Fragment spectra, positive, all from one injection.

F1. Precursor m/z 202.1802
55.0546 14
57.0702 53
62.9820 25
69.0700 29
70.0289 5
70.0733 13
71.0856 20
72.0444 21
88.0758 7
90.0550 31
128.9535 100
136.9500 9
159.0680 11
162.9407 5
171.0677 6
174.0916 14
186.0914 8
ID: Ion C11H24NO2+, likely [M+H]+ of C11H23NO2; structure open. Class: Carboxylic acids and derivatives. Estimated probability 0.79. Retention 0.1 min.

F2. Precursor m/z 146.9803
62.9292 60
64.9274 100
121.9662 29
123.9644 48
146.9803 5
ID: Reads as inorganic or metal-containing ion. Estimated probability 0.80. Retention 0.8 min.

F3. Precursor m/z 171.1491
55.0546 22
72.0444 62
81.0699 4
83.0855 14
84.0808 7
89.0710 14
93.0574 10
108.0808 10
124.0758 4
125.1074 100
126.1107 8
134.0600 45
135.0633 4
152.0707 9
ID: Assigned ions: 125.1074 C7H13N2+, 72.0444 C3H6NO+. Ion C9H19N2O+, likely [M+H]+ of C9H18N2O; structure open. Estimated probability 0.77. Retention 0.8 min.

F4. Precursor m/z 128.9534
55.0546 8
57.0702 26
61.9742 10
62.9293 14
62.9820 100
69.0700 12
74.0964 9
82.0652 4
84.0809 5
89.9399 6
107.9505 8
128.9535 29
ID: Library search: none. No confident formula. Retention 0.2 min.

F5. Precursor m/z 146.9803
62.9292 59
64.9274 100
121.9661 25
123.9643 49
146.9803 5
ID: Reads as inorganic or metal-containing ion. Estimated probability 0.80. Retention 0.0 min.

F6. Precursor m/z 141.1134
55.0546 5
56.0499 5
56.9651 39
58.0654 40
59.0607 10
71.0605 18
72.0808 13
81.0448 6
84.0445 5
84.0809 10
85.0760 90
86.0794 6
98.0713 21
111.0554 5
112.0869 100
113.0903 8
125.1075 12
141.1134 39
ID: Assigned ions: 112.0869 C5H10N3+, 85.0760 C4H9N2+. [M+H]+ of C6H12N4, probably Methenamine, C1N2CN3CN1CN(C2)C3. Class: Diazinanes. Estimated probability 0.85. Retention 0.9 min.
Ranked candidates for C6H12N4 [M+H]+: Methenamine, C1N2CN3CN1CN(C2)C3, p=0.85; none of these, p=0.15

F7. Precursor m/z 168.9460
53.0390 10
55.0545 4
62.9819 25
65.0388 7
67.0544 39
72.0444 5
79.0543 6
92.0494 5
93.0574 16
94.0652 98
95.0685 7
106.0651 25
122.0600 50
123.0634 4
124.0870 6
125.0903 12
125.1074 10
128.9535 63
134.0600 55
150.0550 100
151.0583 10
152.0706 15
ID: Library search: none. No confident formula. Retention 0.1 min.

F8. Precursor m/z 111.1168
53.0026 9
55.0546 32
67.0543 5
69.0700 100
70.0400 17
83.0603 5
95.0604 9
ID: Tentative composition C8H15+. The call may need more than this one scan. Estimated probability 0.79. Retention 0.4 min.

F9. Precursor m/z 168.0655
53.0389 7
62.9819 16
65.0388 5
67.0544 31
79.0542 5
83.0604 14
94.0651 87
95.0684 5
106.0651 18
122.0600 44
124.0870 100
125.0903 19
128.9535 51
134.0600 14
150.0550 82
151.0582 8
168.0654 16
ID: Assigned ions: 150.0550 C8H8NO2+, 122.0600 C7H8NO+, 94.0651 C6H8N+, 67.0544 C5H7+. Ion formula C8H10NO3+; adduct and structure open. Estimated probability 1.00. Retention 0.0 min.

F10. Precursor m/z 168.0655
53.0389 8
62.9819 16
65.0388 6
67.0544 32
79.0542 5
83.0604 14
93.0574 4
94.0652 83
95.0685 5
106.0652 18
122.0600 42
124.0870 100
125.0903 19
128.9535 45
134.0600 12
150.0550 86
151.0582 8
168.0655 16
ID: Assigned ions: 150.0550 C8H8NO2+, 122.0600 C7H8NO+, 106.0652 C7H8N+, 94.0652 C6H8N+, 67.0544 C5H7+, 53.0389 C4H5+. Ion formula C8H10NO3+; adduct and structure open. Estimated probability 1.00. Retention 0.8 min.

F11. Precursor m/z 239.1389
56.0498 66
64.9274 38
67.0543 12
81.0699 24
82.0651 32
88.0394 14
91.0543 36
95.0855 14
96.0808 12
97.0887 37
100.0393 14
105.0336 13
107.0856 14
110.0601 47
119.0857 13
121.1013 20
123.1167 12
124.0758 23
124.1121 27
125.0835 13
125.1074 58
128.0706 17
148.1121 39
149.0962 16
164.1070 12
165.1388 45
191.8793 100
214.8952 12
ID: Tentative composition C12H19N2O3+. The call may need more than this one scan. Estimated probability 0.83. Retention 0.3 min.

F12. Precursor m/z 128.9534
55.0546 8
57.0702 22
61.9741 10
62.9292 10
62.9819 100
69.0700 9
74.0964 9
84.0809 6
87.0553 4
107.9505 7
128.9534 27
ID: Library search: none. No confident formula. Retention 0.8 min.

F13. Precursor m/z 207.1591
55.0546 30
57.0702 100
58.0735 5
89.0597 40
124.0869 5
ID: Main product ions: 89.0597 C4H9O2+, 57.0702 C4H9+, 55.0546 C4H7+. Tentatively Triethylene glycol monobutyl ether, CCCCOCCOCCOCCO or a related isomer (C10H22O4, [M+H]+). Estimated probability 0.54. Retention 0.0 min.
Ranked candidates for C10H22O4 [M+H]+: Triethylene glycol monobutyl ether, CCCCOCCOCCOCCO, p=0.38; none of these, p=0.62

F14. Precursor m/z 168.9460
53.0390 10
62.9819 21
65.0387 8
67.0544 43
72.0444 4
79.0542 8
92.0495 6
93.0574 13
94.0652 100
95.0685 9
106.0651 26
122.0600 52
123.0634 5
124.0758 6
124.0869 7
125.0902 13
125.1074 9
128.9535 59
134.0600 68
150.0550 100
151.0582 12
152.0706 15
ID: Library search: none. No confident formula. Retention 0.8 min.

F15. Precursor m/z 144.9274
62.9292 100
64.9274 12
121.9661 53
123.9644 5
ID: Reads as inorganic or metal-containing ion. Estimated probability 0.80. Retention 0.1 min.

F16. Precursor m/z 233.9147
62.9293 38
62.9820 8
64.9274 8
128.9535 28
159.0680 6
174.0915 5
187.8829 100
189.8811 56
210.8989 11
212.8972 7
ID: Reads as inorganic or metal-containing ion. Estimated probability 0.80. Retention 0.3 min.

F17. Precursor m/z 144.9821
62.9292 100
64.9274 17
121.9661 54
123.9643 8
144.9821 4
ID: Reads as inorganic or metal-containing ion. Estimated probability 0.80. Retention 0.0 min.

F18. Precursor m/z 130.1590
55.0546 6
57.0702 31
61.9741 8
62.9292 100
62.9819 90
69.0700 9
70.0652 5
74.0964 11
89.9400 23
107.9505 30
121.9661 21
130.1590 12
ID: Fragment formulas: 74.0964 C4H12N+, 57.0702 C4H9+. Tentative composition C8H20N+. Some main peaks are unassigned, so the spectrum may be mixed. Retention 0.2 min.

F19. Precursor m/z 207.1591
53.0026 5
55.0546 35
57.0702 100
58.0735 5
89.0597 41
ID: Tentatively Triethylene glycol monobutyl ether, CCCCOCCOCCOCCO or a related isomer (C10H22O4, [M+H]+). Estimated probability 0.54. Retention 0.9 min.
Ranked candidates for C10H22O4 [M+H]+: Triethylene glycol monobutyl ether, CCCCOCCOCCOCCO, p=0.38; none of these, p=0.62

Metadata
Organism: Escherichia coli
Acquired on: Exactive (Thermo Scientific)
Title: MetaboLights MTBLS464 - GNPS Untargeted Metabolomics To Ascertain Antibiotic Modes of Action
